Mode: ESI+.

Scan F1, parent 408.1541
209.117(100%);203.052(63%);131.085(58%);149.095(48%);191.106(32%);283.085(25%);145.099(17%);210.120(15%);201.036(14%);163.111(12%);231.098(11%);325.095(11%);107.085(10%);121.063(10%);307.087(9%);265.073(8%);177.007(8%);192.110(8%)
By mass alone: 131.085 C10H11+, 107.085 C8H11+. Formula candidates: C22H22N3O5+ (97% of fragment height). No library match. Eluted at 3.4 min.

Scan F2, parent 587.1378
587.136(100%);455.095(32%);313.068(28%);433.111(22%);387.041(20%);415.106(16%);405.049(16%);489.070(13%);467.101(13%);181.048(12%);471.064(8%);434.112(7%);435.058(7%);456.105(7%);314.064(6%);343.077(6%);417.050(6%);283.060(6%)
Tentatively O=c1cc(-c2ccc(O)cc2)oc2c(C3OC(CO)C(O)C(O)C3OC3OC(CO)C(O)C3O)c(O)cc(O)c12 or a related isomer (C26H28O14, [M+Na]+). Another ion of the same compound would help confirm this. Eluted at 3.7 min.
Annotated peaks: m/z 587.136 C26H28NaO14+ (precursor); m/z 181.048 C9H9O4+

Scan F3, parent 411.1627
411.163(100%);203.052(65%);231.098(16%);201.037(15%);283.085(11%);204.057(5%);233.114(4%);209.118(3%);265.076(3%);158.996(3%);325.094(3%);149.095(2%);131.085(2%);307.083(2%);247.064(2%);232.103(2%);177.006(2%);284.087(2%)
Ion C18H28NaO9+, likely [M+Na]+ of C18H28O9; structure open. Eluted at 3.4 min.
Structure candidates for C18H28O9 [M+Na]+, most likely first: beta-Glucopyranosyl-11-hydroxyjasmonic acid, CC(C=CCC1C(=O)CCC1CC(=O)O)OC1OC(CO)C(O)C(O)C1O: 0.10; CC=CC(CC1C(=O)CCC1CC(=O)O)OC1OC(CO)C(O)C(O)C1O: 0.08; not listed: 0.82
Annotated peaks: m/z 411.163 C18H28NaO9+ (precursor); m/z 231.098 C12H16NaO3+

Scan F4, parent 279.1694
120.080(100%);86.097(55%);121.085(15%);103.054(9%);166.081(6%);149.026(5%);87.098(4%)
Tentatively H-Phe-Leu-OH, CC(C)CC(NC(=O)C(N)Cc1ccccc1)C(=O)O or a related isomer (C15H22N2O3, [M+H]+). Likely class: Carboxylic acids and derivatives. Eluted at 3.5 min.
Annotated peaks: m/z 120.080 C8H10N+; m/z 103.054 C8H7+; m/z 86.097 C5H12N+

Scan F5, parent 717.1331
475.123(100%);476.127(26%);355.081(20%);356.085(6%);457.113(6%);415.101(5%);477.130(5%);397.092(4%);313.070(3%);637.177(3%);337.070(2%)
Formula candidates: C32H29O19+ (93% of fragment height); C29H35O17P2+ (100% of fragment height); C29H33O19S+ (100% of fragment height). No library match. Eluted at 3.6 min.

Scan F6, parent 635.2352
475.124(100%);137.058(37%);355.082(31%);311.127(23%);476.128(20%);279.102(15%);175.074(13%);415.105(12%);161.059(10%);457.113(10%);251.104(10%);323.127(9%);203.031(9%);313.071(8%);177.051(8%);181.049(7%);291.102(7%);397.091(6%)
Best ion formula, uncertain: C31H39O14+. Eluted at 3.7 min.
Annotated peaks: m/z 475.124 C23H23O11+; m/z 457.113 C23H21O10+; m/z 415.105 C14H23O14+; m/z 397.091 C21H17O8+; m/z 355.082 C12H19O12+; m/z 323.127 C20H19O4+; m/z 313.071 C17H13O6+; m/z 311.127 C19H19O4+; m/z 291.102 C19H15O3+; m/z 251.104 C17H15O2+; m/z 203.031 C11H7O4+; m/z 181.049 C9H9O4+; m/z 175.074 C11H11O2+; m/z 161.059 C10H9O2+; m/z 137.058 C8H9O2+

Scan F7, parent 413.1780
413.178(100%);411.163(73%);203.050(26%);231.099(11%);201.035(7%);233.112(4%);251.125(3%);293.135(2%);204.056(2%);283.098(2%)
Ion C18H30NaO9+, likely [M+Na]+ of C18H30O9; structure open. Eluted at 3.3 min.

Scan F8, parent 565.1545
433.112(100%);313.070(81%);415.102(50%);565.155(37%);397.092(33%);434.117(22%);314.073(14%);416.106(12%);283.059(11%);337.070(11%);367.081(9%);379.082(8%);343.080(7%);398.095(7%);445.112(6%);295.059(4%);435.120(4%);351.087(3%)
Tentatively O=c1cc(-c2ccc(O)cc2)oc2c(C3OC(CO)C(O)C(O)C3OC3OC(CO)C(O)C3O)c(O)cc(O)c12 or a related isomer (C26H28O14, [M+H]+). Likely class: Flavonoids. Eluted at 3.7 min.
Structure candidates for C26H28O14 [M+H]+, most likely first: Isovitexin 2''-O-arabinoside, O=c1cc(-c2ccc(O)cc2)oc2cc(O)c(C3OC(CO)C(O)C(O)C3OC3OCC(O)C(O)C3O)c(O)c12: 0.10; O=c1cc(-c2ccc(O)cc2)oc2c(C3OC(CO)C(O)C(O)C3OC3OCC(O)C(O)C3O)c(O)cc(O)c12: 0.06; O=c1cc(-c2ccc(O)cc2)oc2c(C3OC(CO)C(O)C(O)C3OC3OC(CO)C(O)C3O)c(O)cc(O)c12: 0.04; not listed: 0.80
Annotated peaks: m/z 565.155 C26H29O14+ (precursor); m/z 445.112 C22H21O10+; m/z 433.112 C21H21O10+; m/z 379.082 C14H19O12+; m/z 367.081 C20H15O7+; m/z 343.080 C18H15O7+; m/z 337.070 C19H13O6+; m/z 313.070 C17H13O6+; m/z 283.059 C16H11O5+

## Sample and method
Source given for the study: food metagenome
Mass spectrometer: maXis
Preparation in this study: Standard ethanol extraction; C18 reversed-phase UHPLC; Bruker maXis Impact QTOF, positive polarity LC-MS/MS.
Study design: Untargeted LC-MS/MS metabolomics of a wide range of fruit, vegetable and other plant foods extracted with ethanol, as part of the Global FoodOmics project. Runs are single food items, with solvent blanks and standard mixes; no treatment comparison is intended.
Material: red chard, stem
Extract: ethanol
Method: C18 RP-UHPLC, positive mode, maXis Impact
Dataset: GFOP - Food - Plate20 fruit/veg
Accession: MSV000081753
